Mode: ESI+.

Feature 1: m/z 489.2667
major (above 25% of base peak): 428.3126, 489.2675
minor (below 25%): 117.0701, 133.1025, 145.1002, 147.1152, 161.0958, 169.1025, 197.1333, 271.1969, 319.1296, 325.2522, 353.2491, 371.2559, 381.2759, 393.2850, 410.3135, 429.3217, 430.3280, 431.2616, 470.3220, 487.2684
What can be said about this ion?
Low-mass fragments fit 145.1002 C11H13+, 117.0701 C9H9+. Elutes at 279 s.

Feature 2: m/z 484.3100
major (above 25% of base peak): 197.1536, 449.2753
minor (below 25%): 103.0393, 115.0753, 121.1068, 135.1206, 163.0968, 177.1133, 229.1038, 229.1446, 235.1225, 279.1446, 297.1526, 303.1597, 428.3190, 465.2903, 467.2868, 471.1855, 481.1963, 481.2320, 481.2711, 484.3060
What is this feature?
Low-mass fragments fit 115.0753 C6H11O2+, 103.0393 C4H7O3+. Elutes at 279 s.

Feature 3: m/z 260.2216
major (above 25% of base peak): 198.1845 [C12H24NO+ (loss of C2H6O2)]
minor (below 25%): 86.0592 [C4H8NO+], 113.0605 [C6H9O2+], 113.0946, 127.0731, 140.0696, 199.1868, 207.1229, 243.1114, 245.1029, 247.1115, 260.2234 [C14H30NO3+ precursor]
Best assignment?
Likely N,N-bis(2-hydroxyethyl)decanamide, CCCCCCCCCC(=O)N(CCO)CCO (C14H29NO3, [M+H]+). Likely class: Fatty Acyls. A better scan would help confirm this. (p = 0.70). Elutes at 279 s.
Possible structures for C14H29NO3 [M+H]+ (probability): N,N-bis(2-hydroxyethyl)decanamide, CCCCCCCCCC(=O)N(CCO)CCO (70%); other (30%)

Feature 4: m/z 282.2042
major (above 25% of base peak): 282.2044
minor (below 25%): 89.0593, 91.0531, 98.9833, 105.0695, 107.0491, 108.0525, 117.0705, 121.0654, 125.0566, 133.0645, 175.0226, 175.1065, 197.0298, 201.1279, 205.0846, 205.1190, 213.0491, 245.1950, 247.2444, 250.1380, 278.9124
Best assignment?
Ion formula C14H29NNaO3+; adduct and structure open. Another ion of the same compound would help confirm this. Elutes at 280 s.

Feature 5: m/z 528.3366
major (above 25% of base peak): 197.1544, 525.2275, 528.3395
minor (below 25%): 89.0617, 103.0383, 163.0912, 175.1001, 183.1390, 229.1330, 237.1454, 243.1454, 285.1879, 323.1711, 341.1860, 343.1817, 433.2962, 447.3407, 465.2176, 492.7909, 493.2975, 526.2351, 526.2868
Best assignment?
Losses from the precursor: H2O + NH3 to 493.2975. Low-mass fragments fit 103.0383 C4H7O3+. Elutes at 281 s.

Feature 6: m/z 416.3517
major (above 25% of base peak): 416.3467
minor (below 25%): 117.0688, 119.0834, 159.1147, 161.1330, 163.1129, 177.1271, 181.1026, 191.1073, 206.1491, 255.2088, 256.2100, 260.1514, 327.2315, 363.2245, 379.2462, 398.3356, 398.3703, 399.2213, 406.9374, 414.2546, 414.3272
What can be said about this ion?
Low-mass fragments fit 161.1330 C12H17+, 117.0688 C9H9+. Elutes at 281 s.

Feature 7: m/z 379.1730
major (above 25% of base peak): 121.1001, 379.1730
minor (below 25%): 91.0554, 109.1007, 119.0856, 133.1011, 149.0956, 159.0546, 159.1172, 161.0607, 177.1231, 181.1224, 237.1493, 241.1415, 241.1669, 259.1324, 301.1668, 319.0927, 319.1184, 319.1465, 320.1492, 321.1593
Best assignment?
Ion formula C18H28NaO7+; adduct and structure open. A better scan would help confirm this. Elutes at 283 s.

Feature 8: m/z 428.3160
major (above 25% of base peak): 428.3160 [C27H42NO3+ precursor]
minor (below 25%): 82.0722, 91.0534 [C7H7+], 116.1065 [C6H14NO+], 132.0803 [C9H10N+], 134.0965 [C9H12N+], 140.0676, 147.1196, 199.1187, 208.1321 [C12H18NO2+], 223.1503, 249.1673, 300.0350, 300.1786, 312.1354, 336.2151, 336.2527 [C20H34NO3+ (loss of C7H8)], 337.2556, 354.9602, 363.2516, 394.2588, 426.2889
Identity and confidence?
Tentative composition C27H42NO3+. (p = 0.83). Elutes at 283 s.

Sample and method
Organism: Homo sapiens
Instrument: maXis
Study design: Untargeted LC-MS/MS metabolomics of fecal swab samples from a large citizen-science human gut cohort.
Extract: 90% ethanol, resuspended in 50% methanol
Material: feces
Data set: AmericanGut3K dataset
